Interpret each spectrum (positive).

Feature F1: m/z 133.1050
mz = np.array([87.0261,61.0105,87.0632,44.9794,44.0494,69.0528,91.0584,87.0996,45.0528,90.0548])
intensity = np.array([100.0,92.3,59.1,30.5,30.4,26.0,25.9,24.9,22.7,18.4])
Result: Composition C6H14NO2+; not identified further. The selected precursor is its M+1 isotope peak. The spectrum may be mixed. Retention 532 s. Energy setting: 50.

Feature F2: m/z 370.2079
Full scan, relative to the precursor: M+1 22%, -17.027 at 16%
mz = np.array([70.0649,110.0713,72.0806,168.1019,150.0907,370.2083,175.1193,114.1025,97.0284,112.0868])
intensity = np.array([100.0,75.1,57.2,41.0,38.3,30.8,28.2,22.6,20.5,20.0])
ann = ["C4H8N+","C5H8N3+","C4H10N+","C9H14NO2+","C9H12NO+","C16H28N5O5+ (precursor)","C6H15N4O2+","C5H12N3+","C5H5O2+","C5H10N3+"]
Result: Tentative composition C16H28N5O5+. Retention 532 s. Energy setting: 50.

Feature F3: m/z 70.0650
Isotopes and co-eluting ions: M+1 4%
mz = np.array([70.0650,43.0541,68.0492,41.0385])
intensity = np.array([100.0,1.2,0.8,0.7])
ann = ["C4H8N+ (precursor)","C3H7+ (HCN lost)","","C3H5+ (CH3N lost)"]
Result: Composition C4H8N+; not identified further. Possibly formed in the source. Retention 533 s. Energy setting: 50.

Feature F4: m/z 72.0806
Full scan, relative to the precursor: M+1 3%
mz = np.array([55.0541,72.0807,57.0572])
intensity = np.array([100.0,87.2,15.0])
ann = ["C4H7+ (NH3 lost)","C4H10N+ (precursor)",""]
Result: Composition C4H10N+; not identified further. Possibly formed in the source. Retention 533 s. Energy setting: 50.

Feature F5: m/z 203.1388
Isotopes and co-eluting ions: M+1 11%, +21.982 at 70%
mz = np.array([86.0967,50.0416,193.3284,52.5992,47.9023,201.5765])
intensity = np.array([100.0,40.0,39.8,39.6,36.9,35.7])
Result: Likely formula C9H18N2O3 ([M+H]+, ion C9H19N2O3+). Much of the strong signal is not assigned to this ion. Retention 533 s. Energy setting: 50.

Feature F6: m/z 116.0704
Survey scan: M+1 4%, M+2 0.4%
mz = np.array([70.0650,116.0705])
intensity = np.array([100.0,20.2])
ann = ["C4H8N+ (CH2O2 lost)","C5H10NO2+ (precursor)"]
Result: Likely formula C5H9NO2 ([M+H]+, ion C5H10NO2+). Likely class: Carboxylic acids and derivatives. A better scan would help confirm this. Retention 534 s. Energy setting: 50.
Chance of each structure for C5H9NO2 [M+H]+: Proline, O=C(O)C1CCCN1, p=33%; not listed, p=67%

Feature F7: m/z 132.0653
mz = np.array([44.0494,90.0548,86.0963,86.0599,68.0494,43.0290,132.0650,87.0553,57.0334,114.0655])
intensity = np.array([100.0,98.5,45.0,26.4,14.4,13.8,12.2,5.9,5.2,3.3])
ann = ["C2H6N+ (C3H4O3 lost)","C3H8NO2+ (C2H2O lost)","","C4H8NO+ (CH2O2 lost)","C4H6N+ (CH2O2 + H2O lost)","","C5H10NO3+ (precursor)","","C3H5O+ (C2H5NO2 lost)",""]
Result: [M+H]+ of C5H9NO3; best candidate, uncertain: 4-hydroxyproline, O=C(O)C1CC(O)CN1. Likely class: Carboxylic acids and derivatives. A better scan would help confirm this. The spectrum may be mixed. Retention 534 s. Energy setting: 50.
Chance of each structure for C5H9NO3 [M+H]+: 4-hydroxyproline, O=C(O)C1CC(O)CN1, p=52%; not listed, p=48%

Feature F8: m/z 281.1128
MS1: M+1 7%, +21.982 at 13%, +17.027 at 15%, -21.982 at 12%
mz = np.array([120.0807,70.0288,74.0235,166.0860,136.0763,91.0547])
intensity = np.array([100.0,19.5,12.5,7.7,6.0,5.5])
ann = ["C8H10N+","C3H4NO+","C2H4NO2+","C9H12NO2+","C8H10NO+","C7H7+"]
Result: Likely Asp-Phe, NC(CC(=O)O)C(=O)NC(Cc1ccccc1)C(=O)O or a close isomer (C13H16N2O5, [M+H]+). Retention 534 s. Energy setting: 50.
Chance of each structure for C13H16N2O5 [M+H]+: beta-aspartyl-phenylalanine, NC(CC(=O)NC(Cc1ccccc1)C(=O)O)C(=O)O, p=12%; Asp-Phe, NC(CC(=O)O)C(=O)NC(Cc1ccccc1)C(=O)O, p=9%; not listed, p=79%

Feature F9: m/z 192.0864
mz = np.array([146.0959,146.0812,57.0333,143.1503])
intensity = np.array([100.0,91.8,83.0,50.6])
ann = ["","C6H12NO3+ (CH2O2 lost)","C3H5O+",""]
Result: Likely formula C7H13NO5 ([M+H]+, ion C7H14NO5+). Retention 534 s. Energy setting: 50.
Chance of each structure for C7H13NO5 [M+H]+: O=C(O)C1NC(CO)CC(O)C1O (in silico), p=7%; 2-[carboxymethyl(2-hydroxypropyl)amino]acetic acid, CC(O)CN(CC(=O)O)CC(=O)O, p=3%; not listed, p=90%

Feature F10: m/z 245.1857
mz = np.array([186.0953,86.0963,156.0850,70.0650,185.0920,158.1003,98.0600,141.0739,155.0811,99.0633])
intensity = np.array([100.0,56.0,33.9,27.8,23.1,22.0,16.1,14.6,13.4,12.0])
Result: Likely formula C12H24N2O3 ([M+H]+, ion C12H25N2O3+). Much of the strong signal is not assigned to this ion. The spectrum may be mixed. Retention 535 s. Energy setting: 50.

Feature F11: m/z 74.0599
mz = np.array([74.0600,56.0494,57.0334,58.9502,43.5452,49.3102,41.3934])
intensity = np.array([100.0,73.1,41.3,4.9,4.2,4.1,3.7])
ann = ["C3H8NO+ (precursor)","C3H6N+ (H2O lost)","C3H5O+ (NH3 lost)","","","",""]
Result: Likely formula C3H7NO ([M+H]+, ion C3H8NO+). Retention 535 s. Energy setting: 50.
Chance of each structure for C3H7NO [M+H]+: 2-aminoprop-2-en-1-ol, C=C(N)CO, p=30%; Propanamide, CCC(N)=O, p=12%; Aminoacetone, CC(=O)CN, p=9%; N-Methylacetamide, CNC(C)=O, p=9%; 1-(methylideneamino)ethanol, C=NC(C)O, p=3%; not listed, p=37%

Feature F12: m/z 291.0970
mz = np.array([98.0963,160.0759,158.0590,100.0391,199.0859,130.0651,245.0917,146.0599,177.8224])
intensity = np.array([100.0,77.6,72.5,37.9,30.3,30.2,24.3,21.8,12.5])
ann = ["","C10H10NO+","C10H8NO+","C4H6NO2+","C12H11N2O+ (C2H4O4 lost)","C9H8N+","C13H13N2O3+ (CH2O2 lost)","C9H8NO+",""]
Result: Likely formula C14H14N2O5 ([M+H]+, ion C14H15N2O5+). Likely class: Carboxylic acids and derivatives. Retention 535 s. Energy setting: 50.

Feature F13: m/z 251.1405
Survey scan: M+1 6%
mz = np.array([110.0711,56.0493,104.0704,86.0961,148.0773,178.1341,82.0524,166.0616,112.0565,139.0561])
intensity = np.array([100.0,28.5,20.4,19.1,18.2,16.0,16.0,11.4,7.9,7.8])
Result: Small ions: 104.0704 C4H10NO2+, 86.0961 C5H12N+, 56.0493 C3H6N+. Formula: undetermined. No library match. Retention 536 s. Energy setting: 50.

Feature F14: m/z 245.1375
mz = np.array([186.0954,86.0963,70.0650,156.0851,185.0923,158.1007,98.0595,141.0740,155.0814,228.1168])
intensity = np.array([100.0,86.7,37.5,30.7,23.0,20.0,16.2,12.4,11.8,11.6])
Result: Reads as magnesium adduct ion (MgC12H19N3O+). The spectrum may be mixed. Retention 536 s. Energy setting: 50.

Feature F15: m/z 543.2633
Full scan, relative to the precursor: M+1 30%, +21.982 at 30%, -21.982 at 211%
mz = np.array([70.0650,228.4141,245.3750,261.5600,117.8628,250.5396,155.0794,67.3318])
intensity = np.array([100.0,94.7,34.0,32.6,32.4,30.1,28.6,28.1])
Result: Composition C22H40N4NaO10+; not identified further. Another ion of the same compound would help confirm this. Much of the strong signal is not assigned to this ion. Retention 537 s. Energy setting: 50.

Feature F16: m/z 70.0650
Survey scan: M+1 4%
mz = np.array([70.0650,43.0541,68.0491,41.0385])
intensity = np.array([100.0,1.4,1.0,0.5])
ann = ["C4H8N+ (precursor)","C3H7+ (HCN lost)","","C3H5+ (CH3N lost)"]
Result: Composition C4H8N+; not identified further. Possibly formed in the source. Retention 538 s. Energy setting: 50.

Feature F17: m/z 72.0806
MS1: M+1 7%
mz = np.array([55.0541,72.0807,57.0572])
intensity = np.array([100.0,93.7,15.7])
ann = ["C4H7+ (NH3 lost)","C4H10N+ (precursor)",""]
Result: Composition C4H10N+; not identified further. Possibly formed in the source. Retention 538 s. Energy setting: 50.

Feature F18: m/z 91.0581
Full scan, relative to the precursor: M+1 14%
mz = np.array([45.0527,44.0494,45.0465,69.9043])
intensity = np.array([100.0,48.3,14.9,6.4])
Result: Composition C3H8NO2+; not identified further. The selected precursor is its M+1 isotope peak. Retention 538 s. Energy setting: 50.

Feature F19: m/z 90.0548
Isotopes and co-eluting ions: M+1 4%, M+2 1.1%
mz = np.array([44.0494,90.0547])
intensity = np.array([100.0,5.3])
ann = ["C2H6N+ (CH2O2 lost)","C3H8NO2+ (precursor)"]
Result: Likely formula C3H7NO2 ([M+H]+, ion C3H8NO2+). Likely class: Carboxylic acids and derivatives. A better scan would help confirm this. Retention 538 s. Energy setting: 50.
Chance of each structure for C3H7NO2 [M+H]+: Alanine, CC(N)C(=O)O, p=46%; Sarcosine, CNCC(=O)O, p=12%; not listed, p=42%

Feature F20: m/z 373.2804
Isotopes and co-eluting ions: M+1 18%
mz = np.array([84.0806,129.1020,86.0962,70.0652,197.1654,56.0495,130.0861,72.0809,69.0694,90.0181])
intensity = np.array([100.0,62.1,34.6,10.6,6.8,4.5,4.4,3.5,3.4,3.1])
ann = ["C5H10N+","C6H13N2O+","C5H12N+","C4H8N+","C11H21N2O+","C3H6N+","C6H12NO2+","","",""]
Result: [M+H]+ of C18H36N4O4; a weak lead is Leu-Lys-Leu, CC(C)CC(N)C(=O)NC(CCCCN)C(=O)NC(CC(C)C)C(=O)O or something close to it. Likely class: Polypeptides. Retention 539 s. Energy setting: 50.

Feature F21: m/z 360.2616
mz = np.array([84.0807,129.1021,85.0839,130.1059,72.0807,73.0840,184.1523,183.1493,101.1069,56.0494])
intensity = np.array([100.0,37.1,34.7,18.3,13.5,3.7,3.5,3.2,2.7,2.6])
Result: Small ions: 129.1021 C6H13N2O+, 84.0807 C5H10N+, 72.0807 C4H10N+. Formula: undetermined. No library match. Retention 539 s. Energy setting: 50.

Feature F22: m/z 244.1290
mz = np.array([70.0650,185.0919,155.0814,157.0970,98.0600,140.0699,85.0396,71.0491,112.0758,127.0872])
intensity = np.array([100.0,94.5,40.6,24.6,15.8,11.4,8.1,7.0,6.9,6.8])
ann = ["C4H8N+","C8H13N2O3+ (C2H5NO lost)","C7H11N2O2+ (C3H7NO2 lost)","C7H13N2O2+ (C3H5NO2 lost)","C5H8NO+","C7H10NO2+","C3H5N2O+","C4H7O+","C6H10NO+","C6H11N2O+"]
Result: Tentative composition C10H18N3O4+. The spectrum may be mixed. Retention 540 s. Energy setting: 50.

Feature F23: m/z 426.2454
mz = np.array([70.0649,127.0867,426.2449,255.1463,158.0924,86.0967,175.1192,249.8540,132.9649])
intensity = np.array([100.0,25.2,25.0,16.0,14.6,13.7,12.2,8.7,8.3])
ann = ["C4H8N+","C6H11N2O+","C18H32N7O5+ (precursor)","C13H21NO4+•","C6H12N3O2+","C5H12N+","C6H15N4O2+","",""]
Result: Tentative composition C18H32N7O5+. Retention 540 s. Energy setting: 50.
Chance of each structure for C18H31N7O5 [M+H]+: NCC(=O)N1CCCC1C(=O)NC(CCCN=C(N)N)C(=O)N1CCCC1C(=O)O, p=7%; N=C(N)NCCCC(NC(=O)C1CCCN1C(=O)C1CCCN1C(=O)CN)C(=O)O (in silico), p=6%; not listed, p=87%

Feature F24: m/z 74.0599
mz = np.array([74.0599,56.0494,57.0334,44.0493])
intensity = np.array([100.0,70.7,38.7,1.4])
ann = ["C3H8NO+ (precursor)","C3H6N+ (H2O lost)","C3H5O+ (NH3 lost)",""]
Result: Likely formula C3H7NO ([M+H]+, ion C3H8NO+). Retention 540 s. Energy setting: 50.
Chance of each structure for C3H7NO [M+H]+: Aminoacetone, CC(=O)CN, p=23%; not listed, p=77%

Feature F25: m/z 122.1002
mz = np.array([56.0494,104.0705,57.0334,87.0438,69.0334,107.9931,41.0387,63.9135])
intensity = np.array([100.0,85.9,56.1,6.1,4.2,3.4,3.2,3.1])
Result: Formula: undetermined. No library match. The spectrum may be mixed. Retention 541 s. Energy setting: 50.

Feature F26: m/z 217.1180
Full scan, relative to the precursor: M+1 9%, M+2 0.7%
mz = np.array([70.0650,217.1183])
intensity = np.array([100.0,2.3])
ann = ["C4H8N+","C9H17N2O4+ (precursor)"]
Result: Likely formula C9H16N2O4 ([M+H]+, ion C9H17N2O4+). Likely class: Carboxylic acids and derivatives. A better scan would help confirm this. Retention 541 s. Energy setting: 50.
Chance of each structure for C9H16N2O4 [M+H]+: prolylthreonine, CC(O)C(NC(=O)C1CCCN1)C(=O)O, p=40%; not listed, p=60%

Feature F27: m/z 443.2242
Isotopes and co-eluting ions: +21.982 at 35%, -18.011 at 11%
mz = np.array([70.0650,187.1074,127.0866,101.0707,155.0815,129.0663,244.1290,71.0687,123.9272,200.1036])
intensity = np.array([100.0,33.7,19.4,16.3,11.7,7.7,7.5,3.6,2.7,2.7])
ann = ["C4H8N+","C8H15N2O3+","C6H11N2O+","C4H9N2O+","C7H11N2O2+","C5H9N2O2+","C10H18N3O4+","","",""]
Result: Likely formula C18H30N6O7 ([M+H]+, ion C18H31N6O7+). Likely class: Polypeptides. Retention 541 s. Energy setting: 50.
Chance of each structure for C18H30N6O7 [M+H]+: CC(N)C(=O)NCC(=O)NC(C)C(=O)NCC(=O)N1CCCC1C(=O)NC(C)C(=O)O (in silico), p=6%; CC(NC(=O)C1CCCN1C(=O)CNC(=O)C(C)NC(=O)C(C)NC(=O)CN)C(=O)O (in silico), p=5%; not listed, p=89%

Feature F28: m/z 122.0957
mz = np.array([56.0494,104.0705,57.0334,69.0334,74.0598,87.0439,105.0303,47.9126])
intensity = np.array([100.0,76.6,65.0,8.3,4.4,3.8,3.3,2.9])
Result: Composition C8H12N+; not identified further. The spectrum may be mixed. Retention 542 s. Energy setting: 50.

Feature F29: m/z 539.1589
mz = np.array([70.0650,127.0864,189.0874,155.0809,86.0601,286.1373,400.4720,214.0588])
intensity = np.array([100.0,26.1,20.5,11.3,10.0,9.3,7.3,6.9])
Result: Small ions: 155.0809 C7H11N2O2+, 127.0864 C6H11N2O+, 86.0601 C4H8NO+, 70.0650 C4H8N+. Formula: undetermined. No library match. Retention 542 s. Energy setting: 50.

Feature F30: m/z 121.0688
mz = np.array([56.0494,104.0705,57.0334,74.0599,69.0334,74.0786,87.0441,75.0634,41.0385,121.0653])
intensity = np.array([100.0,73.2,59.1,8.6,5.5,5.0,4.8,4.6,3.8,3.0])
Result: Likely formula C4H9NO3 ([M+H]+, ion C4H10NO3+). The selected precursor is its M+1 isotope peak. Retention 542 s. Energy setting: 50.

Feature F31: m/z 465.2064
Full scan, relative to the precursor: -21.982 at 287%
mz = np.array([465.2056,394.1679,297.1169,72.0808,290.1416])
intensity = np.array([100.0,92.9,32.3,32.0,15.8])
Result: Tentative composition C18H30N6NaO7+. Another ion of the same compound would help confirm this. Retention 542 s. Energy setting: 50.

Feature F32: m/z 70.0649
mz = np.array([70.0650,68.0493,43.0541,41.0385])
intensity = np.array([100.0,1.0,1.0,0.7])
ann = ["C4H8N+ (precursor)","","C3H7+ (HCN lost)","C3H5+ (CH3N lost)"]
Result: Composition C4H8N+; not identified further. Possibly formed in the source. Retention 542 s. Energy setting: 50.

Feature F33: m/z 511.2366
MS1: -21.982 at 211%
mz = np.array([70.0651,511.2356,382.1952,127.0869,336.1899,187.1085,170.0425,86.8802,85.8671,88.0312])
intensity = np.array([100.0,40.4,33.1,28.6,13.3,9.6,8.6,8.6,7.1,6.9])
ann = ["C4H8N+","C21H36N4NaO9+ (precursor)","C16H29N3NaO6+","C6H11N2O+","","C11H16NaO+","C5H9NNaO4+","","",""]
Result: Likely formula C21H36N4O9 ([M+Na]+, ion C21H36N4NaO9+). Retention 542 s. Energy setting: 50.

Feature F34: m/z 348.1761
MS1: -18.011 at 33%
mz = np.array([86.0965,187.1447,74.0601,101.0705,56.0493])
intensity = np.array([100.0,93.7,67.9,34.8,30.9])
ann = ["C5H12N+","C9H19N2O2+","C3H8NO+","C4H9N2O+","C3H6N+"]
Result: [M+H]+ of C14H25N3O7; a weak lead is Thr-Ile-Asp, CCC(C)C(NC(=O)C(N)C(C)O)C(=O)NC(CC(=O)O)C(=O)O or something close to it. Likely class: Polypeptides. Retention 543 s. Energy setting: 50.
Chance of each structure for C14H25N3O7 [M+H]+: Thr-Ile-Asp, CCC(C)C(NC(=O)C(N)C(C)O)C(=O)NC(CC(=O)O)C(=O)O, p=59%; Thr-Leu-Asp, CC(C)CC(NC(=O)C(N)C(C)O)C(=O)NC(CC(=O)O)C(=O)O, p=3%; not listed, p=38%

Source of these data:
Organism or sample type: Escherichia coli
Acquired on: Thermo Orbitrap Exploris 240
Run details: dose: 4x MIC; material: culture supernatant; strain: clinical isolate; time: 4 h
Dataset: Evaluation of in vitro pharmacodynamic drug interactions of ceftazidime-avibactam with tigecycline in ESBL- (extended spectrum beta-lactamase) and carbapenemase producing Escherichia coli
